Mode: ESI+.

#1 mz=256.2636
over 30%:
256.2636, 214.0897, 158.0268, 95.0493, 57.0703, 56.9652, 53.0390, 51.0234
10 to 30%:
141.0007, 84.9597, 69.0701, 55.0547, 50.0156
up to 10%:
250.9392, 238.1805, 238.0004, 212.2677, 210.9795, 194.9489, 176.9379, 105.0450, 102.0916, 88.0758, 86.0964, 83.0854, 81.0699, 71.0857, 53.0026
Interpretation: Composition C16H34NO+; not identified further. Elutes at 520 s.

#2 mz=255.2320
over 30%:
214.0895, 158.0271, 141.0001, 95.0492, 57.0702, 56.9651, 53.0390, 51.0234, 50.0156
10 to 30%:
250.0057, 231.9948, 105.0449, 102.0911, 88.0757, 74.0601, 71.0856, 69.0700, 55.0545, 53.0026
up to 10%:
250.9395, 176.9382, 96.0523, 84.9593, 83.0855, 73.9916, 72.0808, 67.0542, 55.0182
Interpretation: Composition C16H31O2+; not identified further. This scan alone may not settle the call. Elutes at 557 s.
Peak formulas, by exact mass: m/z 50.0156 C4H2+•; m/z 51.0234 C4H3+; m/z 53.0026 C3HO+; m/z 53.0390 C4H5+; m/z 55.0182 C3H3O+; m/z 55.0545 C4H7+; m/z 57.0702 C4H9+ loss of C12H22O2; m/z 67.0542 C5H7+ loss of C11H24O2; m/z 69.0700 C5H9+ loss of C11H22O2; m/z 71.0856 C5H11+ loss of C11H20O2; m/z 83.0855 C6H11+ loss of C10H20O2; m/z 95.0492 C6H7O+ loss of C10H24O

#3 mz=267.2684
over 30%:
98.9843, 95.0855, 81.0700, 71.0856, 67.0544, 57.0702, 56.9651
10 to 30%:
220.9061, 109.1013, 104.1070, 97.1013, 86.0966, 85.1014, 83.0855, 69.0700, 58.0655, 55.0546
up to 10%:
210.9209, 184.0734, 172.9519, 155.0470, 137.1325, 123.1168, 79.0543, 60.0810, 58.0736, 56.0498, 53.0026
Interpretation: Fragments with one fitting formula: 109.1013 C8H13+, 97.1013 C7H13+, 95.0855 C7H11+, 85.1014 C6H13+, 83.0855 C6H11+, 81.0700 C6H9+, 71.0856 C5H11+, 69.0700 C5H9+, 67.0544 C5H7+, 58.0655 C3H8N+, 57.0702 C4H9+, 55.0546 C4H7+. No confident formula. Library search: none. Elutes at 754 s.

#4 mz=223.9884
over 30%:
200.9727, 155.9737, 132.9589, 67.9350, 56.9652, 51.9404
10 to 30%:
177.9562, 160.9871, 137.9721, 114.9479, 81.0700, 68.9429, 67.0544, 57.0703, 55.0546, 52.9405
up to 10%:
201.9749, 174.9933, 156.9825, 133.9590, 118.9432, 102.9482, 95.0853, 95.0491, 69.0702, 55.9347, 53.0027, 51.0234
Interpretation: Reads as inorganic or metal-containing ion. Elutes at 645 s.

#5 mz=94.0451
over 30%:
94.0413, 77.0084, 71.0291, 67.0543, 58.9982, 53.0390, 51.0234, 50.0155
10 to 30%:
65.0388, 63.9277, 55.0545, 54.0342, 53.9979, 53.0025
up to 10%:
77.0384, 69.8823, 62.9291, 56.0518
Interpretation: No confident formula. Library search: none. Elutes at 829 s.

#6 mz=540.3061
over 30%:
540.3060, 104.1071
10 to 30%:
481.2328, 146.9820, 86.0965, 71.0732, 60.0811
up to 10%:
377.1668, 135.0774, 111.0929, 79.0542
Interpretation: Tentatively the lipid LPC 18:3 (C26H48NO7P, [M+Na]+). Elutes at 723 s.
Peak formulas, by exact mass: m/z 60.0811 C3H10N+; m/z 79.0542 C6H7+; m/z 86.0965 C5H12N+; m/z 104.1071 C5H14NO+; m/z 135.0774 C7H12NaO+; m/z 146.9820 C2H5NaO4P+; m/z 481.2328 C23H39NaO7P+ loss of C3H9N; m/z 540.3060 C26H48NNaO7P+ (precursor)

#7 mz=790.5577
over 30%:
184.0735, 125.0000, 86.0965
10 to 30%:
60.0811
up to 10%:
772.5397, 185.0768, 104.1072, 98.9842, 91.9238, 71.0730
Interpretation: Tentatively the lipid PC 34:2;O2 (C42H80NO10P, [M+H]+). Elutes at 907 s.
Peak formulas, by exact mass: m/z 60.0811 C3H10N+; m/z 86.0965 C5H12N+; m/z 98.9842 H4O4P+; m/z 104.1072 C5H14NO+; m/z 125.0000 C2H6O4P+; m/z 184.0735 C5H15NO4P+

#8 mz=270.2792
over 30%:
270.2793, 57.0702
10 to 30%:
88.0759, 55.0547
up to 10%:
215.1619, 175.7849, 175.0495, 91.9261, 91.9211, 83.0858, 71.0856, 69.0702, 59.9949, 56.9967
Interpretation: Ion C17H36NO+, likely [M+H]+ of C17H35NO; structure open. Elutes at 879 s.
Possible structures for C17H35NO [M+H]+ (probability): Capsi-amide, CC(=O)NCCCCCCCCCCCCC(C)C: 0.08; Heptadecanamide, CCCCCCCCCCCCCCCCC(N)=O: 0.08; other: 0.84
Peak formulas, by exact mass: m/z 55.0547 C4H7+; m/z 57.0702 C4H9+; m/z 69.0702 C5H9+; m/z 71.0856 C5H11+ loss of C12H25NO; m/z 83.0858 C6H11+ loss of C11H25NO; m/z 88.0759 C4H10NO+ loss of C13H26; m/z 270.2793 C17H36NO+ (precursor)

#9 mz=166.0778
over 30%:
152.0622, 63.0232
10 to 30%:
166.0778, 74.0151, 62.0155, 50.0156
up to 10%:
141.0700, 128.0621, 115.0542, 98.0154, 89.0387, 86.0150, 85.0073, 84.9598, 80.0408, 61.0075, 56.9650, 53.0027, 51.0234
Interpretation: No confident formula. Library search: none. Elutes at 599 s.

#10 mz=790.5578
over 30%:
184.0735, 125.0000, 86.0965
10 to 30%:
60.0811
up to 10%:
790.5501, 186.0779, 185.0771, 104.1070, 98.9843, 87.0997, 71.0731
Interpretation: Tentatively the lipid PC 34:2;O2 (C42H80NO10P, [M+H]+). Elutes at 773 s.
Peak formulas, by exact mass: m/z 60.0811 C3H10N+; m/z 86.0965 C5H12N+; m/z 98.9843 H4O4P+; m/z 125.0000 C2H6O4P+; m/z 184.0735 C5H15NO4P+

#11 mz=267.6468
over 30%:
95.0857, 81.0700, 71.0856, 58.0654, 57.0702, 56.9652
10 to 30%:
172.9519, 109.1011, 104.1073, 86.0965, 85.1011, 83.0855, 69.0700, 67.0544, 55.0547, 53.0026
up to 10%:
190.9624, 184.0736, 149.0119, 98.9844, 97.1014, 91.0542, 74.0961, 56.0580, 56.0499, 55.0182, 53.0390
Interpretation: Fragments with one fitting formula: 67.0544 C5H7+, 58.0654 C3H8N+, 57.0702 C4H9+, 56.0499 C3H6N+, 55.0547 C4H7+, 55.0182 C3H3O+. No confident formula. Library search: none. Elutes at 904 s.

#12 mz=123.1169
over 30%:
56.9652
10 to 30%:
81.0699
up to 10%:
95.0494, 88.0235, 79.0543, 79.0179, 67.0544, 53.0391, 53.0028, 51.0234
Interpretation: Best ion formula, uncertain: C9H15+. This spectrum alone may not be enough to confirm it. Much of the strong signal is not assigned to this ion. Elutes at 777 s.

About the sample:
Organism or sample type: Homo sapiens
MS platform: Q Exactive
Run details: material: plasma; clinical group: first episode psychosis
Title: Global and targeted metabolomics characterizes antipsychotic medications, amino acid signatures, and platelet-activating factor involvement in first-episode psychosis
